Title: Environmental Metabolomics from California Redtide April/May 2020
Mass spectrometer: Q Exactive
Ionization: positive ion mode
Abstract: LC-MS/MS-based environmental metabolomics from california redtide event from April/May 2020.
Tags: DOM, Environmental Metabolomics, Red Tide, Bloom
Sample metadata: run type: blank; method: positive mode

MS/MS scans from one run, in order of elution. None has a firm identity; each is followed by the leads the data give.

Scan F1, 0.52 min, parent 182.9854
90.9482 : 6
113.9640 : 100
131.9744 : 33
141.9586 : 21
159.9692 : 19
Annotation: Likely inorganic or metal-containing ion. Confidence 0.80.

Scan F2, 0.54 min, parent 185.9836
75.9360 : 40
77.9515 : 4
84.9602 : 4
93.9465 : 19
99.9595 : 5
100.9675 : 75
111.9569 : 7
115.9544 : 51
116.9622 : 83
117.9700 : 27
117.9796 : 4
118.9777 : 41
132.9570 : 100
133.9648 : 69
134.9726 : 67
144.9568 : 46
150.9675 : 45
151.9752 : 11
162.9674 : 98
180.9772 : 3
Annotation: Likely inorganic or metal-containing ion. Confidence 0.80.

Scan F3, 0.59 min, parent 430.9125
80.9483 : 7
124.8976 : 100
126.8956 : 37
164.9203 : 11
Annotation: Likely inorganic or metal-containing ion. Confidence 0.80.

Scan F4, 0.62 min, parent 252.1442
80.9486 : 8
84.9603 : 8
104.1074 : 83 <C5H14NO+>
132.1019 : 14 <C6H14NO2+>
149.0121 : 3
210.9503 : 20
228.9185 : 6
228.9590 : 11
246.9278 : 4
252.1441 : 100 <C10H22NO6+ (precursor)>
Annotation: Ion C10H22NO6+, likely [M]+ of C10H22NO6; structure open. This scan alone may not settle the call. Confidence 0.74.
Structure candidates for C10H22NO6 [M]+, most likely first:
C[N+](C)(C)CCOC(=O)C(O)C(O)C(O)CO (in silico): 14%
other: 86%

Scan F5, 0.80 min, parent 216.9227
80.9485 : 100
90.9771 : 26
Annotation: Reads as salt cluster ion (C2O2ClF3Na3+). This scan alone may not settle the call. Confidence 0.95.

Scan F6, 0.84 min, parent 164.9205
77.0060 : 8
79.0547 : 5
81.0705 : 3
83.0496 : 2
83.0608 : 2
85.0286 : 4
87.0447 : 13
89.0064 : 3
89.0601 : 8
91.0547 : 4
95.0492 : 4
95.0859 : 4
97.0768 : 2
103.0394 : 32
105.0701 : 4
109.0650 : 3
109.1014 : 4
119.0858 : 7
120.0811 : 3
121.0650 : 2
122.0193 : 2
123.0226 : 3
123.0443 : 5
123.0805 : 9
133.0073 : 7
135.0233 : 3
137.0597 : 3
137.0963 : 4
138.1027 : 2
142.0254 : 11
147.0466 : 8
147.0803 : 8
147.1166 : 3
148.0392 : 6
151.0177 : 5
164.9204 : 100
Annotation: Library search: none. Formula: undetermined.

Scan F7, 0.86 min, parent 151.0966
89.0602 : 100 <C4H9O2+ (*CCOCCO)>
100.0247 : 8
105.0037 : 5
107.0707 : 3
128.0194 : 17
151.0963 : 10 <C6H15O4+ (precursor)>
Annotation: Likely Triethylene glycol, OCCOCCOCCO (C6H14O4, [M+H]+). Class: Organooxygen compounds. Confidence 0.80.
Structure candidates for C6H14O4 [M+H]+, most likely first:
Triethylene glycol, OCCOCCOCCO: 80%
other: 20%

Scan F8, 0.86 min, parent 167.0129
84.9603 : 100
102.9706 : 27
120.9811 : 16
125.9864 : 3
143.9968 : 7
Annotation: Likely inorganic or metal-containing ion. Confidence 0.80.

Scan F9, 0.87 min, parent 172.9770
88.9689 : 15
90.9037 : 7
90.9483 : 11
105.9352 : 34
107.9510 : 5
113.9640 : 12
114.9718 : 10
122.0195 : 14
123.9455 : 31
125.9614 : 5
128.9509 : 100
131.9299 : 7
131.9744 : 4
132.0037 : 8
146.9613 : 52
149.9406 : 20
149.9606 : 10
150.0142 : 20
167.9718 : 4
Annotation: Likely inorganic or metal-containing ion. Confidence 0.80.

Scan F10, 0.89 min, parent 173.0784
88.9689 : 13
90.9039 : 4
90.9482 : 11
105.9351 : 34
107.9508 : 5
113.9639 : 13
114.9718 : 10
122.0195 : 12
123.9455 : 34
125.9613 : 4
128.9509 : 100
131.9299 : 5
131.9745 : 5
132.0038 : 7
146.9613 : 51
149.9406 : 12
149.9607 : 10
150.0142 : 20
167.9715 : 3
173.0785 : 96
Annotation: Best ion formula, uncertain: C6H14NaO4+. This scan alone may not settle the call. Some main peaks are unassigned, so the spectrum may be mixed.

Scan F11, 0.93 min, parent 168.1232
84.9603 : 12
89.0602 : 100 <C4H9O2+ (*CCOCCO)>
107.0706 : 6 <C4H11O3+ (*OCCOCCO)>
130.9820 : 5
133.0860 : 12 <C6H13O3+ (H2O + NH3 lost)>
144.9975 : 13
151.0965 : 57 <C6H15O4+ (NH3 lost)>
Annotation: Likely Triethylene glycol, OCCOCCOCCO (C6H14O4, [M+NH4]+). Confidence 0.81.
Structure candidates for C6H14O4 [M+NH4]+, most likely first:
Triethylene glycol, OCCOCCOCCO: 81%
other: 19%

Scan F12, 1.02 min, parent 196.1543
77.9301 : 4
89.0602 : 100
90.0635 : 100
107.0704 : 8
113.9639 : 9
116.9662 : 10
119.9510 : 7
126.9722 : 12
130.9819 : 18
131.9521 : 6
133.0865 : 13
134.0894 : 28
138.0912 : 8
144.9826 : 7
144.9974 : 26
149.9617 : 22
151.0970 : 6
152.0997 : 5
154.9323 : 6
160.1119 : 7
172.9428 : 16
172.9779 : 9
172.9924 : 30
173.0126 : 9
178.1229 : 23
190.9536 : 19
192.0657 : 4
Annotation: Best ion formula, uncertain: C8H22NO4+. This spectrum alone may not be enough to confirm it. Some main peaks are unassigned, so the spectrum may be mixed.

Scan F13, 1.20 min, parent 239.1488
89.0602 : 100 <C4H9O2+>
90.9768 : 4
117.0549 : 3
123.0807 : 14
125.0210 : 3
133.0860 : 44 <C6H13O3+>
177.1122 : 5 <C8H17O4+ (C2H6O2 lost)>
181.1046 : 4
221.0786 : 4
239.1471 : 11 <C10H23O6+ (precursor)>
Annotation: Tentatively pentaethylene glycol, OCCOCCOCCOCCOCCO (C10H22O6, [M+H]+). Class: Organooxygen compounds. Confidence 0.51.
Structure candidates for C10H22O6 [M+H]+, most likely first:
pentaethylene glycol, OCCOCCOCCOCCOCCO: 51%
other: 49%

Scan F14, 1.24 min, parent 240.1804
89.0603 : 50 <C4H9O2+>
90.0637 : 3
107.0709 : 4 <C4H11O3+ (*OCCOCCO)>
133.0861 : 27
134.0896 : 3
151.0967 : 6 <C6H15O4+ (*OCCOCCOCCO)>
177.1120 : 7 <C8H17O4+ (C2H9NO lost)>
195.1228 : 100 <C8H19O5+ (C2H7N lost)>
Annotation: Likely 3,6,9,12-Tetraoxatetradecan-1-ol, CCOCCOCCOCCOCCO (C10H22O5, [M+NH4]+). Class: Organooxygen compounds. Confidence 0.73.
Structure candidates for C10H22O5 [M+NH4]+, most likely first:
3,6,9,12-Tetraoxatetradecan-1-ol, CCOCCOCCOCCOCCO: 73%
other: 27%

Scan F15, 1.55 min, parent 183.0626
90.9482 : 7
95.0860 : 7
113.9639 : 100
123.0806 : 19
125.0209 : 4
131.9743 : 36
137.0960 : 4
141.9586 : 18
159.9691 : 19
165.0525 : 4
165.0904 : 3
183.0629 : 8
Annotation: Ion C7H12NaO4+, likely [M+Na]+ of C7H12O4; structure open. Some main peaks are unassigned, so the spectrum may be mixed.

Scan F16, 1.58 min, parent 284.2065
89.0603 : 62 <C4H9O2+>
107.0712 : 3
133.0861 : 54 <C6H13O3+>
151.0965 : 6 <C6H15O4+>
152.8666 : 3
177.1125 : 11
195.1222 : 4
202.0714 : 3
239.1490 : 100 <C10H23O6+ (C2H7N lost)>
Annotation: Tentatively 3,6,9,12,15-Pentaoxaheptadecan-1-ol, CCOCCOCCOCCOCCOCCO (C12H26O6, [M+NH4]+). Class: Organooxygen compounds. Confidence 0.55.
Structure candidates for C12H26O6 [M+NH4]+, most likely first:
3,6,9,12,15-Pentaoxaheptadecan-1-ol, CCOCCOCCOCCOCCOCCO: 55%
other: 45%
